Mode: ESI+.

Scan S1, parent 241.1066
intense [over 25%]: 59.0493 [C3H7O+]	199.1154	241.1061 [precursor]
moderate [5 to 25%]: 57.0700 [C4H9+]	123.0437 [C7H7O2+]	141.0543 [C7H9O3+]	155.0699 [C8H11O3+]	165.0542 [C9H9O3+]	167.0334 [C8H7O4+]	181.1220	183.0648 [C9H11O4+]	198.1122	209.0803 [C11H13O4+]	223.1322
ID: Best ion formula, uncertain: C12H17O5+. Confidence 0.59. Elutes at 5.3 min.

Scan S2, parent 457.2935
intense [over 25%]: 104.1067	113.0594 [C6H9O2+]	439.2829 [C28H39O4+]	457.2945 [precursor]
moderate [5 to 25%]: 81.0697 [C6H9+]	95.0489 [C6H7O+]	95.0853 [C7H11+]	97.0646 [C6H9O+]	107.0853 [C8H11+]	109.1009 [C8H13+]	111.0802 [C7H11O+]	209.1321 [C16H17+]	333.0045	421.2730 [C28H37O3+]
ID: Best ion formula, uncertain: C28H41O5+. Confidence 0.64. Elutes at 5.2 min.

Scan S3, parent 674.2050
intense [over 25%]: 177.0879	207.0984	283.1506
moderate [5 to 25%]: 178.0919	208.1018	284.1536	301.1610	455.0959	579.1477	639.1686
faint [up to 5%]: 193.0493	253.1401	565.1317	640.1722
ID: The ion is C32H36NO15+. A better scan would help confirm this. Much of the strong signal is not assigned to this ion. Elutes at 5.3 min.

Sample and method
Organism: Alternaria
Acquired on: Q Exactive
Preparation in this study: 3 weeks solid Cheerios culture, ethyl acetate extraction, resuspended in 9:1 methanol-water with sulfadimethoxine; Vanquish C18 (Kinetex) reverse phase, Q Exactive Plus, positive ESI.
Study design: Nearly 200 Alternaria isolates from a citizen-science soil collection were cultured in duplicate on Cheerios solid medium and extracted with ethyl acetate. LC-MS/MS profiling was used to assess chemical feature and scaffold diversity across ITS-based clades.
Material: fungal culture extract
Extract: ethyl acetate
Time: 3 weeks
Method: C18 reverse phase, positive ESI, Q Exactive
Title: Chemical and Genetic Fungal Diversity
MassIVE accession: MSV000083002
